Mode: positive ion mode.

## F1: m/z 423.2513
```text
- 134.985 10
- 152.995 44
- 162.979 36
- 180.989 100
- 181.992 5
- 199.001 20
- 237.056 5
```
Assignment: Tentatively dibutyl 2-dibutoxyphosphorylbutanedioate, CCCCOC(=O)CC(C(=O)OCCCC)P(=O)(OCCCC)OCCCC (C20H39O7P, [M+H]+). A better scan would help confirm this. It comes off at 449 s.
Peaks: 180.989 = C4H6O6P+; 162.979 = C4H4O5P+; 152.995 = C3H6O5P+; 134.985 = C3H4O4P+
Structure candidates for C20H39O7P [M+H]+, most likely first: dibutyl 2-dibutoxyphosphorylbutanedioate, CCCCOC(=O)CC(C(=O)OCCCC)P(=O)(OCCCC)OCCCC (58%); not listed (42%)

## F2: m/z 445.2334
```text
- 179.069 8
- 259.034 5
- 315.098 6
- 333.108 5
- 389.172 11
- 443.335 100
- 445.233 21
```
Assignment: Tentative composition C20H39NaO7P+. Some main peaks are unassigned, so the spectrum may be mixed. It comes off at 448 s.

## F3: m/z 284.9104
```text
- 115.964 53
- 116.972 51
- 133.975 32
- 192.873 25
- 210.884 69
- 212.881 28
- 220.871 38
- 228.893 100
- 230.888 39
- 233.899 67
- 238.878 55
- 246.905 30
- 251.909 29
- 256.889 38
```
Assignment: Likely inorganic or metal-containing ion. It comes off at 622 s.

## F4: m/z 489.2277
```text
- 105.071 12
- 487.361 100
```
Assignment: Tentative composition C30H33O6+. This ion alone may not settle the call. Some main peaks are unassigned, so the spectrum may be mixed. It comes off at 463 s.

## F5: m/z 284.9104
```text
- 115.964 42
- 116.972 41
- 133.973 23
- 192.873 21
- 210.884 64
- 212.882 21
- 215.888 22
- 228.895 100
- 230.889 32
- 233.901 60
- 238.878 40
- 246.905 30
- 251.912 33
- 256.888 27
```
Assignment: Likely inorganic or metal-containing ion. It comes off at 692 s.

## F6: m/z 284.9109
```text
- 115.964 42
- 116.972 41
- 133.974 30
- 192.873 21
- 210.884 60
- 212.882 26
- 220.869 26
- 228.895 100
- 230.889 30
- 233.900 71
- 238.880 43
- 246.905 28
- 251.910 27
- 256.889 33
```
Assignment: Likely inorganic or metal-containing ion. It comes off at 658 s.

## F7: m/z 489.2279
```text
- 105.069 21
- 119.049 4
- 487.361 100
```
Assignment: Tentative composition C30H33O6+. This ion alone may not settle the call. Some main peaks are unassigned, so the spectrum may be mixed. It comes off at 460 s.

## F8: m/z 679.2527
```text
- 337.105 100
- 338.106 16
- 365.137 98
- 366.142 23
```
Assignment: Formula candidates: C40H39O10+ (100% of fragment height). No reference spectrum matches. It comes off at 396 s.

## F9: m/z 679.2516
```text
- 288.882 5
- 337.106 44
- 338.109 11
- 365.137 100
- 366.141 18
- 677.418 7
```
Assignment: Formula candidates: C40H39O10+ (83% of fragment height). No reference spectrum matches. It comes off at 677 s.

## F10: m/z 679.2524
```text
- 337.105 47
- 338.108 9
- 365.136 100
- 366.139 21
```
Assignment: Formula candidates: C40H39O10+ (96% of fragment height). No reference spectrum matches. It comes off at 404 s.

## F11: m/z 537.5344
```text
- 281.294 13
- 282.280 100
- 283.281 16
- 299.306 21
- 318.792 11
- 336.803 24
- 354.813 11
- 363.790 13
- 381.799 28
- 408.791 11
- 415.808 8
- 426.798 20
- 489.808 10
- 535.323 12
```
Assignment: [M+H]+ of C34H68N2O2; a weak lead is N-[2-(hexadecanoylamino)ethyl]hexadecanamide, CCCCCCCCCCCCCCCC(=O)NCCNC(=O)CCCCCCCCCCCCCCC or something close to it. Some main peaks are unassigned, so the spectrum may be mixed. It comes off at 676 s.

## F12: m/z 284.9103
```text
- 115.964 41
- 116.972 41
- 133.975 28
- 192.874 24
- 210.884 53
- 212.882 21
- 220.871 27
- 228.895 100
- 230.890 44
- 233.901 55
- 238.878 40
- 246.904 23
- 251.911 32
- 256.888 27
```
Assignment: Likely inorganic or metal-containing ion. It comes off at 627 s.

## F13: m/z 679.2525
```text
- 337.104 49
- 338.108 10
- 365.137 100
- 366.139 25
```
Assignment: Formula candidates: C40H39O10+ (100% of fragment height). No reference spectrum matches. It comes off at 364 s.

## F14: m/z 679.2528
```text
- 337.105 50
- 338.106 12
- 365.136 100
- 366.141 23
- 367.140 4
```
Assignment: Formula candidates: C40H39O10+ (100% of fragment height). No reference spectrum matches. It comes off at 355 s.

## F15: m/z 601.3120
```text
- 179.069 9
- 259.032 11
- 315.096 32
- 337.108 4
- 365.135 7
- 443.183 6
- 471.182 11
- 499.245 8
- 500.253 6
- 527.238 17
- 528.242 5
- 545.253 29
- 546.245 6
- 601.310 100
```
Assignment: C28H51NaO10P+; most likely C28H51O10P as [M+Na]+. No structure assigned. It comes off at 494 s.
Peaks: 601.310 = C28H51NaO10P+ (precursor); 545.253 = C24H43NaO10P+; 527.238 = C24H41NaO9P+; 471.182 = C20H33NaO9P+; 443.183 = C19H33NaO8P+

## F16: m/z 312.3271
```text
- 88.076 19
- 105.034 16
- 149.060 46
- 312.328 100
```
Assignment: Ion formula C20H42NO+; adduct and structure open. A better scan would help confirm this. It comes off at 532 s.

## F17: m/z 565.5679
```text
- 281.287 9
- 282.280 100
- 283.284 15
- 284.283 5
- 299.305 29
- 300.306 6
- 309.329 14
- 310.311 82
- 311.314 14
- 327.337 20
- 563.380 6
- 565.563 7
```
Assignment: Likely N-[2-(hexadecanoylamino)ethyl]octadecanamide, CCCCCCCCCCCCCCCCCC(=O)NCCNC(=O)CCCCCCCCCCCCCCC or a close isomer (C36H72N2O2, [M+H]+). Likely class: Fatty Acyls. It comes off at 568 s.
Peaks: 565.563 = C36H73N2O2+ (precursor); 327.337 = C20H43N2O+; 310.311 = C20H40NO+; 309.329 = C20H41N2+; 299.305 = C18H39N2O+; 282.280 = C18H36NO+; 281.287 = C19H37O+
Structure candidates for C36H72N2O2 [M+H]+, most likely first: N-[2-(hexadecanoylamino)ethyl]octadecanamide, CCCCCCCCCCCCCCCCCC(=O)NCCNC(=O)CCCCCCCCCCCCCCC (73%); not listed (27%)

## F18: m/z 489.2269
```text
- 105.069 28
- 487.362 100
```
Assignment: Tentative composition C30H33O6+. This ion alone may not settle the call. Some main peaks are unassigned, so the spectrum may be mixed. It comes off at 459 s.

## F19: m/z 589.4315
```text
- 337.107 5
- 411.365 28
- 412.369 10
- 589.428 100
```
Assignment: [M+Na]+ of C30H62O9; a weak lead is CCCCCCCCCCCCCCOCCOCCOCCOCCOCCOCCOCCOCCO or something close to it. This ion alone may not settle the call. It comes off at 482 s.

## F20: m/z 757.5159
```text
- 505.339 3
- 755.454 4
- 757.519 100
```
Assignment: Ion formula C43H75NaO7P+; adduct and structure open. This ion alone may not settle the call. It comes off at 564 s.

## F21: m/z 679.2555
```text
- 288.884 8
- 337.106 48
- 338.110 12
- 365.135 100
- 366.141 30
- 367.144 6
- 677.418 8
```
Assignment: Formula candidates: C40H39O10+ (83% of fragment height). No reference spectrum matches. It comes off at 642 s.

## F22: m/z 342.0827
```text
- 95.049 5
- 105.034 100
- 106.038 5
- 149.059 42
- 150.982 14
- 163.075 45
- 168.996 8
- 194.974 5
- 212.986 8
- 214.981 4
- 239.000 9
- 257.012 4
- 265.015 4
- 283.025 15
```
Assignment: Reads as calcium adduct ion (CaC17H19N2OCl+). It comes off at 362 s.

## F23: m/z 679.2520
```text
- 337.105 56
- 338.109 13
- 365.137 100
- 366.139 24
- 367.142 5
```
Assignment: Formula candidates: C40H39O10+ (96% of fragment height). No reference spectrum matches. It comes off at 540 s.

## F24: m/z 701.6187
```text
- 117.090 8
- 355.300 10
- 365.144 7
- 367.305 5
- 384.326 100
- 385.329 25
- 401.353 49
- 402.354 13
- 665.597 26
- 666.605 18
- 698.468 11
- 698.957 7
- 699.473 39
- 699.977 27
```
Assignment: Tentative composition C44H81N2O4+. Likely class: Fatty Acyls. It comes off at 545 s.
Peaks: 665.597 = C44H77N2O2+; 401.353 = C26H45N2O+; 384.326 = C26H42NO+; 367.305 = C26H39O+; 117.090 = C6H13O2+
Structure candidates for C44H80N2O4 [M+H]+, most likely first: CCCCCCC(O)CCCCCCCCCCC(=O)NCc1cccc(CNC(=O)CCCCCCCCCCC(O)CCCCCC)c1 (28%); CCCCCCC(O)CCCCCCCCCCC(=O)NCc1ccc(CNC(=O)CCCCCCCCCCC(O)CCCCCC)cc1 (17%); CCCCCCCC(O)CCCCCCCCCC(=O)NCc1cccc(CNC(=O)CCCCCCCCCC(O)CCCCCCC)c1 (3%); not listed (52%)

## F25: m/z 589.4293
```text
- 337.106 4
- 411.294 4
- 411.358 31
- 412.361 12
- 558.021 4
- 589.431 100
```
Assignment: [M+Na]+ of C30H62O9; a weak lead is CCCCCCCCCCCCCCOCCOCCOCCOCCOCCOCCOCCOCCO or something close to it. This ion alone may not settle the call. It comes off at 484 s.
Peaks: 589.431 = C30H62NaO9+ (precursor); 411.294 = C20H43O8+

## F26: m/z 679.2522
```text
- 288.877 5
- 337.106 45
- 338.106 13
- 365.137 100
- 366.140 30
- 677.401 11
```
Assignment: Formula candidates: C40H39O10+ (82% of fragment height); C29H43O18+ (82% of fragment height). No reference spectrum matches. It comes off at 680 s.

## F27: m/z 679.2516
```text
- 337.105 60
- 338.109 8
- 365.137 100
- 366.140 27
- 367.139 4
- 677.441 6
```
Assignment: Formula candidates: C40H39O10+ (92% of fragment height). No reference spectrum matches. It comes off at 437 s.

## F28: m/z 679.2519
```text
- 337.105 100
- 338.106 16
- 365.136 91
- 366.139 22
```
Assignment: C38H40NaO10+; most likely C19H20O5 as [2M+Na]+. No structure assigned. This ion alone may not settle the call. It comes off at 395 s.

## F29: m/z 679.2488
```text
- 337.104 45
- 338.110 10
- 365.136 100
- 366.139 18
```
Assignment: Formula candidates: C29H43O18+ (93% of fragment height). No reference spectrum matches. It comes off at 542 s.

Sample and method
Instrument: maXis
Run type: blank
Method: C18 RP-UPLC maXis Impact positive mode
Keywords: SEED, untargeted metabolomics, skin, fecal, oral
